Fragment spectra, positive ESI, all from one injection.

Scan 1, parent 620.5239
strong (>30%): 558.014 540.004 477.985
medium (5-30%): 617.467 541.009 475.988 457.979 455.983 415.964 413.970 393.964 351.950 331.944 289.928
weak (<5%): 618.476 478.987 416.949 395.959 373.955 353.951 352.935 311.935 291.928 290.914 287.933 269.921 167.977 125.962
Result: Likely inorganic or metal-containing ion. Estimated probability 0.80. Retention time: 9.7 min.

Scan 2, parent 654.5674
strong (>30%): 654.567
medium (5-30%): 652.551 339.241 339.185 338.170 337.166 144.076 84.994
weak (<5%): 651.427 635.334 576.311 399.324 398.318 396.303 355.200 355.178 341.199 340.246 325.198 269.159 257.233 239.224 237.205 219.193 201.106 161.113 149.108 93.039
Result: Fragments with one fitting formula: 144.076 C5H10N3O2+. Retention time: 7.3 min.

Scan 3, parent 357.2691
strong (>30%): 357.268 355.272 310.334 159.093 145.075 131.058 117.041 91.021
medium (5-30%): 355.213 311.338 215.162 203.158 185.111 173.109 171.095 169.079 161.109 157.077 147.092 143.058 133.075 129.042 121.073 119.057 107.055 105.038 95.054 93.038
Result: Fragments with one fitting formula: 147.092 C9H11N2+. Retention time: 6.6 min.

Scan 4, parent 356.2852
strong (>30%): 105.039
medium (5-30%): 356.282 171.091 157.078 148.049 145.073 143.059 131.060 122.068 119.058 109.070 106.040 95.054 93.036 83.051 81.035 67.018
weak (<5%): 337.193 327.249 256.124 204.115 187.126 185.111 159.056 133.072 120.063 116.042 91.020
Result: Fragments with one fitting formula: 67.018 C4H3O+. Retention time: 7.4 min.

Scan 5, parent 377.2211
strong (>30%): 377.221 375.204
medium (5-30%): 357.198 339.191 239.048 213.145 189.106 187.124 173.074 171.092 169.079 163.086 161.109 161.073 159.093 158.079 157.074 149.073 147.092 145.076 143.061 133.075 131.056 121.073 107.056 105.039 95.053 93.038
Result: Fragments with one fitting formula: 171.092 C11H11N2+, 147.092 C9H11N2+, 145.076 C9H9N2+, 143.061 C9H7N2+. Retention time: 3.5 min.

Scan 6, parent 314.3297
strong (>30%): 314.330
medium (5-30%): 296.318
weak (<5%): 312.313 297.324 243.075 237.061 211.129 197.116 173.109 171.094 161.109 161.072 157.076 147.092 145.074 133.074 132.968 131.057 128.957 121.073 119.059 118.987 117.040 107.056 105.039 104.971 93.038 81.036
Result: Losses from the precursor: H2O to 296.318. Retention time: 6.4 min.

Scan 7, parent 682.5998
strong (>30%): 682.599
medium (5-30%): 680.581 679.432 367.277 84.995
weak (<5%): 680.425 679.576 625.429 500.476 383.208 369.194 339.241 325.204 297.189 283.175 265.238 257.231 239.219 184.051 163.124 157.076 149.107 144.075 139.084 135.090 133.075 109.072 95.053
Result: Fragments with one fitting formula: 157.076 C10H9N2+, 149.107 C9H13N2+. Retention time: 8.1 min.

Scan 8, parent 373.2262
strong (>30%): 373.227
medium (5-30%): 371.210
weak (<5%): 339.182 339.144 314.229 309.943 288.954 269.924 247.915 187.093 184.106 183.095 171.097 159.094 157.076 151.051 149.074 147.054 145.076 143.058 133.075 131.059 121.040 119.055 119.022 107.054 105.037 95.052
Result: Fragments with one fitting formula: 157.076 C10H9N2+, 145.076 C9H9N2+. Retention time: 5.3 min.

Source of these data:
Organism or sample type: Sarcophyton glaucum
Instrument: maXis
Study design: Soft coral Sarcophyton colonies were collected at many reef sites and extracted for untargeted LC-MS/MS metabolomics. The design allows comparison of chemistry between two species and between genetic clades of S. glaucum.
This injection: material: soft coral tissue, dried; genotype: clade F; latitude and longitude as deposited: 7.27 N, 134.53 E; extract: dichloromethane-methanol (1:1); method: C18 reverse phase, ESI positive, maXis
Title: Sarcophyton coral samples from Palau
Tags: coral
